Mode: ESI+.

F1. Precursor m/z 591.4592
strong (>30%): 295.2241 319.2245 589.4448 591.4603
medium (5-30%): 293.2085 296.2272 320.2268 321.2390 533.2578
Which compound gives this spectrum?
Tentative composition C34H64NaO6+. A better scan would help confirm this. It comes off at 8.5 min.

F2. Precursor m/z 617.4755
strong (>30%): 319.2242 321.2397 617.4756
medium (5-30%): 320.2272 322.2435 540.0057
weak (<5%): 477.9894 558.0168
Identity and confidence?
Likely formula C36H66O6 ([M+Na]+, ion C36H66NaO6+). Estimated probability 0.77. It comes off at 8.5 min.
Peaks: 617.4756 = C36H66NaO6+ (precursor); 321.2397 = C18H34NaO3+; 319.2242 = C18H32NaO3+

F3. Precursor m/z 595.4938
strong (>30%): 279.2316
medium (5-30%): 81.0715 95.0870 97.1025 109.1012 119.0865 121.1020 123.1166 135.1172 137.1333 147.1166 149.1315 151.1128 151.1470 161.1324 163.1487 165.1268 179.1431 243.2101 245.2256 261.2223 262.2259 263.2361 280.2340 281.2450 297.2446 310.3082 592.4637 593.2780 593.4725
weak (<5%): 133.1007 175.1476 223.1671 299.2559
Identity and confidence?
Likely formula C36H66O6 ([M+H]+, ion C36H67O6+). Estimated probability 0.74. It comes off at 8.5 min.
Ranked candidates for C36H66O6 [M+H]+: CCCCCCC(O)CC1OC1CCCCCCCC(=O)OC(CC=CCCCCCCCC(=O)O)CCCCCC 7%; other 93%
Peaks: 279.2316 = C18H31O2+; 261.2223 = C18H29O+; 179.1431 = C12H19O+; 163.1487 = C12H19+; 161.1324 = C12H17+; 151.1128 = C10H15O+; 147.1166 = C11H15+; 137.1333 = C10H17+; 135.1172 = C10H15+; 133.1007 = C10H13+; 123.1166 = C9H15+; 121.1020 = C9H13+; 119.0865 = C9H11+; 109.1012 = C8H13+; 97.1025 = C7H13+

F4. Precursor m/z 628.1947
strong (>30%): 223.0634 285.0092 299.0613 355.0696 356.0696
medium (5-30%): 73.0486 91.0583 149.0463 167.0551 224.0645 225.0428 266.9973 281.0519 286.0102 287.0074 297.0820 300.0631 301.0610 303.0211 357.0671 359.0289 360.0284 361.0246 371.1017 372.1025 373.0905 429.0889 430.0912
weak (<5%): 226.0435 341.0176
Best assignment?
Reads as siloxane background ion. Estimated probability 0.95. It comes off at 8.7 min.

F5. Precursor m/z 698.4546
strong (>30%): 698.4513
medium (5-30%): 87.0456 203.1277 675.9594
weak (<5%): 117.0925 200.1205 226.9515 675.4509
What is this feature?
Reads as siloxane background ion. A better scan would help confirm this. Estimated probability 0.93. It comes off at 9.0 min.

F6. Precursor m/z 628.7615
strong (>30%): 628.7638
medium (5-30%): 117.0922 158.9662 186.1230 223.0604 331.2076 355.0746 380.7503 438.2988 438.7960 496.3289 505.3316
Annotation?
Reads as inorganic or metal-containing ion. A better scan would help confirm this. Estimated probability 0.78. It comes off at 10.5 min.

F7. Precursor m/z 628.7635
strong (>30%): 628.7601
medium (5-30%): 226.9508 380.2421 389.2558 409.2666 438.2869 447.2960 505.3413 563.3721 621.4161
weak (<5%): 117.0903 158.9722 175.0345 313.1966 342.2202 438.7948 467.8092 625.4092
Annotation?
Reads as inorganic or metal-containing ion. A better scan would help confirm this. Estimated probability 0.78. It comes off at 10.6 min.

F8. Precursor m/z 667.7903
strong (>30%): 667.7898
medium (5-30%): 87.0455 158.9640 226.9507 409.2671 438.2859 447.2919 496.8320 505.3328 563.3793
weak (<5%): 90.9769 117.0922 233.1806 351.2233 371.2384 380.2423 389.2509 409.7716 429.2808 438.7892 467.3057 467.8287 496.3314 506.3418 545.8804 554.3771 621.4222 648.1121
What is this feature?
Reads as inorganic or metal-containing ion. A better scan would help confirm this. Estimated probability 0.74. It comes off at 11.1 min.

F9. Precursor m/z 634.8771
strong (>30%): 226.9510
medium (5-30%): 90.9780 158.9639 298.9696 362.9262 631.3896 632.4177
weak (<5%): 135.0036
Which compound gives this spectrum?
Reads as inorganic or metal-containing ion. Estimated probability 0.80. It comes off at 11.2 min.

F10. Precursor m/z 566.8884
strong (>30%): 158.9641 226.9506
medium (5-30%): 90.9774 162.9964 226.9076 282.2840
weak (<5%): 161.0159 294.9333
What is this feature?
Reads as inorganic or metal-containing ion. Estimated probability 0.80. It comes off at 11.5 min.

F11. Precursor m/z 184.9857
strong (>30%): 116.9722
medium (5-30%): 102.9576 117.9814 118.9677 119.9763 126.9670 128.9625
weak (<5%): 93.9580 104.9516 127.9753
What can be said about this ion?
Reads as inorganic or metal-containing ion. Estimated probability 0.80. It comes off at 11.7 min.

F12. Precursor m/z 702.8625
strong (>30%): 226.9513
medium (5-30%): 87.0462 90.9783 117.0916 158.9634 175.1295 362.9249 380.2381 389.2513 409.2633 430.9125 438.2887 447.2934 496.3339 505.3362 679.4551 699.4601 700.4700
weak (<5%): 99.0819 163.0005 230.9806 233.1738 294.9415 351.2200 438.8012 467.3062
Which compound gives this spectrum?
Likely salt cluster ion: C7H14O21P2Na9+. Estimated probability 0.82. It comes off at 11.8 min.

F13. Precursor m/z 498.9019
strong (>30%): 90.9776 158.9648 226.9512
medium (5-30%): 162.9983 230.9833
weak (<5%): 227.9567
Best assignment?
Likely salt cluster ion: C7H3O10F6Na6+. Estimated probability 0.96. It comes off at 11.9 min.

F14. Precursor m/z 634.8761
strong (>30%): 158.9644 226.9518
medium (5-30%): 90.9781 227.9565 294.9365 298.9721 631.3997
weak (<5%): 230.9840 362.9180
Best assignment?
Reads as inorganic or metal-containing ion. Estimated probability 0.80. It comes off at 11.9 min.

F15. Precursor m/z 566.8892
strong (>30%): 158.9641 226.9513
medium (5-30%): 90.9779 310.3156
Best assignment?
Reads as inorganic or metal-containing ion. Estimated probability 0.80. It comes off at 12.0 min.

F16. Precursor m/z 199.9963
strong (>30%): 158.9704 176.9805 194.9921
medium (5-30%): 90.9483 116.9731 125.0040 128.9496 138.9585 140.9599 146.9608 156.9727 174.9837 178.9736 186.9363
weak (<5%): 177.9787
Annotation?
Reads as inorganic or metal-containing ion. Estimated probability 0.80. It comes off at 12.4 min.

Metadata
Organism or sample type: Mus musculus
Mass spectrometer: maXis
Preparation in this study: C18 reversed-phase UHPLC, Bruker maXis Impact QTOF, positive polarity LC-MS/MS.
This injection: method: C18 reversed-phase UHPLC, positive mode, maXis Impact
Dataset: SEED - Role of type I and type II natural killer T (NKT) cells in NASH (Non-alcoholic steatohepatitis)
